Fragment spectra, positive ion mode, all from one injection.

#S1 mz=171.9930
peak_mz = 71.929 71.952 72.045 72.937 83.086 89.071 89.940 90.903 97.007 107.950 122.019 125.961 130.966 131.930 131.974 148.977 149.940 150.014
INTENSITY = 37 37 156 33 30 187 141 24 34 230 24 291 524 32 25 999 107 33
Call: Reads as inorganic or metal-containing ion. Confidence 0.80. Elutes at 2.0 min.

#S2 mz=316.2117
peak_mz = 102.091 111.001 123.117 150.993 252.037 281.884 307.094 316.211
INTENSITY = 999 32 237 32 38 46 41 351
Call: Tentative composition C16H30NO5+. Confidence 0.74. Elutes at 2.0 min.
Possible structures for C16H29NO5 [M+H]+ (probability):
  COC(=O)CCC(=O)OCCN1C(C)(C)CC(O)CC1(C)C: 0.11
  C=C(CC(=O)OC)OOCCN1C(C)(C)CC(O)CC1(C)C: 0.04
  none of these: 0.85

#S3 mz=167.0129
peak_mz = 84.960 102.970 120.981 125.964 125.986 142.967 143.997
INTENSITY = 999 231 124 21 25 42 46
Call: Reads as inorganic or metal-containing ion. Confidence 0.80. Elutes at 2.1 min.

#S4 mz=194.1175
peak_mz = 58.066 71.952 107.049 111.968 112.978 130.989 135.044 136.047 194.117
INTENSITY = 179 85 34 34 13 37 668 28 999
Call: Mass differences fit C3H9N to 135.044. Peaks explained: 135.044 C8H7O2+, 58.066 C3H8N+. Likely formula C11H16NO2 ([M]+, ion C11H16NO2+). Confidence 0.81. Elutes at 2.1 min.
Possible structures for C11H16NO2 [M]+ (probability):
  (4-carboxyphenyl)methyl-trimethylazanium, C[N+](C)(C)Cc1ccc(C(=O)O)cc1: 0.48
  (3-carboxyphenyl)methyl-trimethylazanium, C[N+](C)(C)Cc1cccc(C(=O)O)c1: 0.03
  none of these: 0.49

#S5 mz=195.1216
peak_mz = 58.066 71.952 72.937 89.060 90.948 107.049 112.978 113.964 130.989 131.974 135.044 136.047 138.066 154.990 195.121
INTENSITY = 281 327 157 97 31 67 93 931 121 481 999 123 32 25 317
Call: Tentative composition C11H16NO2+. What was isolated is the M+1 isotope of that ion. Elutes at 2.2 min.

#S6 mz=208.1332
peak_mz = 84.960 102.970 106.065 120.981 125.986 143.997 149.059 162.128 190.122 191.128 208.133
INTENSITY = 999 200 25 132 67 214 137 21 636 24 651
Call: Mass differences fit H2O to 190.122, C3H9N to 149.059. The ion is C12H18NO2+. This scan alone may not settle the call. Some main peaks are unassigned, so the spectrum may be mixed. Elutes at 2.2 min.

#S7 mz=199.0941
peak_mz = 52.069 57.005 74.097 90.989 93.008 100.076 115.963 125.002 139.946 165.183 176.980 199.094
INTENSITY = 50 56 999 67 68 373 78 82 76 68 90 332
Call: Formula: undetermined. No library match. Elutes at 2.2 min.

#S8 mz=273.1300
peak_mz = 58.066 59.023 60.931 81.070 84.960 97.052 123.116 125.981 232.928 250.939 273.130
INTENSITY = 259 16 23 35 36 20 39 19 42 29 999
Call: Reads as inorganic or metal-containing ion. This scan alone may not settle the call. Confidence 0.76. Elutes at 2.3 min.

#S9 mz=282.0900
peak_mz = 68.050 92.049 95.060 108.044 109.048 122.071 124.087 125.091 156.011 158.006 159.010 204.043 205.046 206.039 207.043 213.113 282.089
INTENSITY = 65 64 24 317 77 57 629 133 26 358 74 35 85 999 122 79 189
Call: Small ions: 124.087 C6H10N3+, 122.071 C6H8N3+, 108.044 C6H6NO+, 92.049 C6H6N+, 68.050 C4H6N+. Tentative formulas, best first: C12H16N3O3S+ (74% of fragment height). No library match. Elutes at 2.4 min.

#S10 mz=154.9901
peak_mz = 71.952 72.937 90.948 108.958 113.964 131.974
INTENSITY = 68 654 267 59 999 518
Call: Reads as inorganic or metal-containing ion. Confidence 0.80. Elutes at 2.4 min.

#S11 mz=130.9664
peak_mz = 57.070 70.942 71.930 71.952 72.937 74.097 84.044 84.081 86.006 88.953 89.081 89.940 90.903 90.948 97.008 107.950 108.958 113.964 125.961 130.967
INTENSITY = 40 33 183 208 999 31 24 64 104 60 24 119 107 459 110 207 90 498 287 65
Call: Reads as inorganic or metal-containing ion. Confidence 0.80. Elutes at 2.4 min.

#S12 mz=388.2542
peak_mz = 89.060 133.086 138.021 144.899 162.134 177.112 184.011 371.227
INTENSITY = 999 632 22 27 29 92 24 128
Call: Mass differences fit NH3 to 371.227. Peaks explained: 133.086 C6H13O3+, 89.060 C4H9O2+. Likely Octaethylene glycol, OCCOCCOCCOCCOCCOCCOCCOCCO (C16H34O9, [M+NH4]+). Confidence 0.90. Elutes at 2.4 min.
Possible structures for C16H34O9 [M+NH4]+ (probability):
  Octaethylene glycol, OCCOCCOCCOCCOCCOCCOCCOCCO: 0.90
  none of these: 0.10

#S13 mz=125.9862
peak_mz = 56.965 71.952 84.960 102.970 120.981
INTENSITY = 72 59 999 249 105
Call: Probably not a sample metabolite as such: calcium adduct ion, CaC3H4NO2+. Confidence 0.65. Elutes at 2.5 min.

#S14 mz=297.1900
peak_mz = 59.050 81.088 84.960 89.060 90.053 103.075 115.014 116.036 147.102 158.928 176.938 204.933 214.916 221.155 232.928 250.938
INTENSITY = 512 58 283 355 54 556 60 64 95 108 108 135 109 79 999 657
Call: Likely formula C13H28O7 ([M+H]+, ion C13H29O7+). Some main peaks are unassigned, so the spectrum may be mixed. Elutes at 2.5 min.

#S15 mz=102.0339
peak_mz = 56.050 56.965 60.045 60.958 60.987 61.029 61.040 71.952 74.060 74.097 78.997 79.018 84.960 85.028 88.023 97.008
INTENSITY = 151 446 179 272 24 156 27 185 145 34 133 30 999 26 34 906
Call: Formula: undetermined. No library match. Elutes at 2.5 min.

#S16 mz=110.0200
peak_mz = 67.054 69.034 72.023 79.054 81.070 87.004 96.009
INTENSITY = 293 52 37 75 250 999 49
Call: Probably not a sample metabolite as such: magnesium adduct ion, MgC2H4N3O+. This scan alone may not settle the call. Confidence 0.90. Elutes at 2.5 min.

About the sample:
Source: Homo sapiens
Mass spectrometer: Q Exactive
Study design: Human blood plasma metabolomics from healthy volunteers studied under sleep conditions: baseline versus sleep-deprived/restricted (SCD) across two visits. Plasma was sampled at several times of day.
Sample metadata: extract: methanol-water (4:1); time: Visit2; sampling clock time: 5:20; clinical group: sleep deprivation; material: blood plasma; method: C18 positive mode Q Exactive
Title: ONR Primary - Human-Plasma
Repository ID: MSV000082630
